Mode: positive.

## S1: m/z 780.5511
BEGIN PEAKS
(57.070,3)
(60.081,3)
(67.054,3)
(69.070,3)
(81.070,3)
(83.086,2)
(86.096,23) [C5H12N+]
(95.086,3)
(125.000,5) [C2H6O4P+]
(146.982,19)
(184.073,100) [C5H15NO4P+]
(389.303,5)
(597.486,13)
(639.570,3)
(721.478,8)
(780.553,6) [C44H79NO8P+ (precursor)]
END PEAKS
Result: Likely the lipid PC 36:5 (C44H78NO8P, [M+H]+). Retention 181 s.

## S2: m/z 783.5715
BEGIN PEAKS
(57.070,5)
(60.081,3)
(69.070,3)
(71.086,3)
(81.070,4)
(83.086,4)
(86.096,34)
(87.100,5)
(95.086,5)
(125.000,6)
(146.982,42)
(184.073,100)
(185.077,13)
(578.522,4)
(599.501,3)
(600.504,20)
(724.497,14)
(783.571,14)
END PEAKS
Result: Composition C42H82NNaO8P+; not identified further. Class: Glycerophospholipids. The selected precursor is its M+1 isotope peak. Retention 201 s.

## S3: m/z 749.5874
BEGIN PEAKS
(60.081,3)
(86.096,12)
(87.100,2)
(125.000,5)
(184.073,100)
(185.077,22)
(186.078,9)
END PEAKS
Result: Likely the lipid PC 33:0 (C41H82NO8P, [M+H]+). The selected precursor is its M+1 isotope peak. Retention 215 s.

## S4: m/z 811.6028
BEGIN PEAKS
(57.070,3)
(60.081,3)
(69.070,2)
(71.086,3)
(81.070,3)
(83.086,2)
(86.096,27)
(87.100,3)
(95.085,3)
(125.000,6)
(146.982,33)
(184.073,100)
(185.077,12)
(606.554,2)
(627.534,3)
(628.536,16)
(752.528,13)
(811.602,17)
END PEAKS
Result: Likely the lipid PC 38:4 (C46H84NO8P, [M+H]+). The selected precursor is its M+1 isotope peak. Retention 222 s.

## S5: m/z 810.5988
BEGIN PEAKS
(57.070,5) [C4H9+]
(60.081,3)
(67.054,3)
(69.070,3)
(71.073,3)
(71.086,4) [C5H11+]
(81.070,4) [C6H9+]
(83.086,3)
(86.096,36) [C5H12N+]
(95.086,6) [C7H11+]
(125.000,5) [C2H6O4P+]
(146.982,46)
(184.073,100) [C5H15NO4P+]
(185.077,3)
(605.550,4) [C39H73O4+]
(627.532,23)
(751.524,20)
(810.598,19) [C46H85NO8P+ (precursor)]
END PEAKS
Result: Ion C46H85NO8P+, likely [M+H]+ of C46H84NO8P; structure open. Class: Glycerophospholipids. Retention 226 s.

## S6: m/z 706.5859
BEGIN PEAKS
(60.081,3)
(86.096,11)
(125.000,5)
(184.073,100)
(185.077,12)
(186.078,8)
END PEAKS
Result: Fragments with one fitting formula: 86.096 C5H12N+. Formula candidates: C38H81N3O6P+ 0.29. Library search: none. Retention 242 s.

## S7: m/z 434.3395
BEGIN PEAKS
(55.055,1)
(60.081,8) [C3H10N+]
(69.070,1)
(71.073,2)
(83.086,1)
(86.096,29) [C5H12N+]
(98.984,1)
(125.000,25) [C2H6O4P+]
(184.073,17) [C5H15NO4P+]
(432.074,1)
(434.339,100) [C23H49NO4P+ (precursor)]
END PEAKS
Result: Ion C23H49NO4P+, likely [M+H]+ of C23H48NO4P; structure open. Class: Organonitrogen compounds. Retention 253 s.
Candidates for C23H48NO4P [M+H]+, with the chance of each: oleylphosphocholine, CCCCCCCCC=CCCCCCCCCOP(=O)([O-])OCC[N+](C)(C)C, p=30% | none of these, p=70%

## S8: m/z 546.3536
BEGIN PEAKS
(60.081,3)
(86.096,15) [C5H12N+]
(104.107,100) [C5H14NO+]
(146.982,9) [C2H5NaO4P+]
(184.073,16)
(341.305,6) [C21H41O3+]
(487.279,62) [C23H45NaO7P+ (C3H9N lost)]
(546.353,55) [C26H54NNaO7P+ (precursor)]
END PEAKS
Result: Ion C26H54NNaO7P+, likely [M+Na]+ of C26H54NO7P; structure open. Class: Glycerophospholipids. Retention 262 s.

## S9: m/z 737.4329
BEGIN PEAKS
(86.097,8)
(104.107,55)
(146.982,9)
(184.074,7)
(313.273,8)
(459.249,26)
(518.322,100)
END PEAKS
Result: Fragments with one fitting formula: 104.107 C5H14NO+, 86.097 C5H12N+. Possible markers: 104.107 (choline). No formula scored well. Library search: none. Retention 271 s.

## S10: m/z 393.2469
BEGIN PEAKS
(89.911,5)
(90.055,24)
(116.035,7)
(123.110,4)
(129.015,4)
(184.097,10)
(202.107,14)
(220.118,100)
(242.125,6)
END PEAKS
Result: Fragments with one fitting formula: 116.035 C4H6NO3+, 90.055 C3H8NO2+. No formula scored well. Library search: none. Retention 274 s.

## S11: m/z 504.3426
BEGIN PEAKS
(86.096,19) [C5H12N+]
(104.107,87) [C5H14NO+]
(146.982,8) [C2H5NaO4P+]
(445.269,100) [C21H43NaO6P+ (C3H9N lost)]
(504.343,74) [C24H52NNaO6P+ (precursor)]
END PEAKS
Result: A weak lead: LPC O-16:0, C24H52NO6P, [M+Na]+. Retention 279 s.

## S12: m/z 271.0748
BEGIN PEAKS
(50.073,2)
(134.060,10) [C8H8NO+]
(149.071,3)
(150.055,15) [C8H8NO2+]
(152.071,73) [C8H10NO2+]
(152.991,2)
(173.854,2)
(175.086,3) [C10H11N2O+ (CH4O3S lost)]
(176.095,20) [C10H12N2O+•]
(202.872,2)
(219.077,14) [C11H11N2O3+ (H4OS lost)]
(220.085,4)
(227.084,19) [C10H15N2O2S+ (CO2 lost)]
(237.086,9) [C11H13N2O4+ (H2S lost)]
(271.075,100) [C11H15N2O4S+ (precursor)]
END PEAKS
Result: [M+H]+ of C11H14N2O4S; best candidate, uncertain: Cc1ncc(CO)c(C2NC(C(=O)O)CS2)c1O. Class: Carboxylic acids and derivatives. Retention 283 s.
Candidates for C11H14N2O4S [M+H]+, with the chance of each: Cc1ncc(CO)c(C2NC(C(=O)O)CS2)c1O, p=55% | Cc1ncc(CO)c(C=NC(CS)C(=O)O)c1O (in silico), p=7% | none of these, p=38%

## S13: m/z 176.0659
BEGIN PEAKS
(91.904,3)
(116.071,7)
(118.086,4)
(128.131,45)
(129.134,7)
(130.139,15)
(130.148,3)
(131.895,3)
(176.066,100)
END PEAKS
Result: No formula scored well. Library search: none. Retention 292 s.

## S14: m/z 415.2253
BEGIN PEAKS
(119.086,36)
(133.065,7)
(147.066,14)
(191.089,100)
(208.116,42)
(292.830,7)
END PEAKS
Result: Fragments with one fitting formula: 147.066 C7H7N4+, 119.086 C9H11+. No formula scored well. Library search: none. Retention 314 s.

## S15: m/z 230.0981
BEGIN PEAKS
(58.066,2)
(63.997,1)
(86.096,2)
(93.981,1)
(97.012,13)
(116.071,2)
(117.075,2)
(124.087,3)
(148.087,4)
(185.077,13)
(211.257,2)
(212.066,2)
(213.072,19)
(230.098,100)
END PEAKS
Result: Losses from the precursor: NH3 to 213.072, CH3NO to 185.077. Fragments with one fitting formula: 124.087 C6H10N3+, 116.071 C5H10NO2+, 86.096 C5H12N+, 58.066 C3H8N+. No formula scored well. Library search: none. Retention 317 s.

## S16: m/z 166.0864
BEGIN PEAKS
(84.960,62)
(102.970,3)
(120.081,100) [C8H10N+ phenylalanine immonium]
(124.087,15)
(125.986,3)
(131.049,4)
(149.060,2)
(166.086,19) [C9H12NO2+ (precursor)]
END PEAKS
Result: [M+H]+ of C9H11NO2, probably Phenylalanine, NC(Cc1ccccc1)C(=O)O. This scan alone may not settle the call. Retention 322 s.
Candidates for C9H11NO2 [M+H]+, with the chance of each: Phenylalanine, NC(Cc1ccccc1)C(=O)O, p=78% | none of these, p=22%

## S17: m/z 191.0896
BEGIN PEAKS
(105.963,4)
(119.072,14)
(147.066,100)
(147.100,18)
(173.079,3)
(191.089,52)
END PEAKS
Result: Likely siloxane background ion. Retention 329 s.

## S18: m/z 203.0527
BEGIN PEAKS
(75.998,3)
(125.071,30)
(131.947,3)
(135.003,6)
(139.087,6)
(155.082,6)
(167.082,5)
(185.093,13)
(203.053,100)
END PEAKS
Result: No formula scored well. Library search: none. Retention 332 s.

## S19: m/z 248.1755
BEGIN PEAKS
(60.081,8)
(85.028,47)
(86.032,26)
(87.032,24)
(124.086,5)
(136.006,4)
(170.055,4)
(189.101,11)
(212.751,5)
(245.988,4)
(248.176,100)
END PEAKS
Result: Losses from the precursor: C3H9N to 189.101. Fragments with one fitting formula: 124.086 C6H10N3+, 60.081 C3H10N+. No formula scored well. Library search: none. Retention 333 s.

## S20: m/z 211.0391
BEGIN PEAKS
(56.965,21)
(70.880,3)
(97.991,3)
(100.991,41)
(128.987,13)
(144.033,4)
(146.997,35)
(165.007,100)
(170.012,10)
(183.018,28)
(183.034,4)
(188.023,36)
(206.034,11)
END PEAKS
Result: Probably not a sample metabolite as such: calcium adduct ion, CaC7H11N2O3+. Retention 335 s.

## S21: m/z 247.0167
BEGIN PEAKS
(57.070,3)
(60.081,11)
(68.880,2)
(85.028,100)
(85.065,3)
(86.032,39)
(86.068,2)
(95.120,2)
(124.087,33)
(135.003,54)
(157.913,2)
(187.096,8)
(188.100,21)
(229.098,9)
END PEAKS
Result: No formula scored well. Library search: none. Retention 338 s.

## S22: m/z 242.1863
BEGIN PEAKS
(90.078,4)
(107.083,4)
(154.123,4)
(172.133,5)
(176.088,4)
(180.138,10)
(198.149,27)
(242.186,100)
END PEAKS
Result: Formula candidates: C12H24N3O2+ 0.72. If C12H24N3O2+: fragment formulas: 198.149 C11H20NO2+, 180.138 C11H18NO+, 172.133 C9H18NO2+, 154.123 C9H16NO+. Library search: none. Retention 362 s.

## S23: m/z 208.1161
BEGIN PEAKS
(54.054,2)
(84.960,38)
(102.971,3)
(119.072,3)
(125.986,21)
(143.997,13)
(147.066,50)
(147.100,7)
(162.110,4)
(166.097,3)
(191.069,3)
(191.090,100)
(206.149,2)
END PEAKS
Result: Losses from the precursor: NH3 to 191.090. No formula scored well. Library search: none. Retention 362 s.

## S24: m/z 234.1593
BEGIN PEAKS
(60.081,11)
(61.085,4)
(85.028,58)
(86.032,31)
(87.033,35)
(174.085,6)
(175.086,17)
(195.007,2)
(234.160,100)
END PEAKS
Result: Losses from the precursor: C3H9N to 175.086. Fragments with one fitting formula: 60.081 C3H10N+. No formula scored well. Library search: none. Retention 363 s.

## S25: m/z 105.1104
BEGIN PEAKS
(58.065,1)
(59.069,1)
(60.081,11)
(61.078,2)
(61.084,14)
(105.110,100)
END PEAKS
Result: No formula scored well. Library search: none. Retention 379 s.

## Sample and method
Mass spectrometer: Q Exactive HF
Preparation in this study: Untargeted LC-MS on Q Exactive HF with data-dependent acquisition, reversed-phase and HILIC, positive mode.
Method: HILIC, positive mode, DDA
Run type: pooled QC
Study: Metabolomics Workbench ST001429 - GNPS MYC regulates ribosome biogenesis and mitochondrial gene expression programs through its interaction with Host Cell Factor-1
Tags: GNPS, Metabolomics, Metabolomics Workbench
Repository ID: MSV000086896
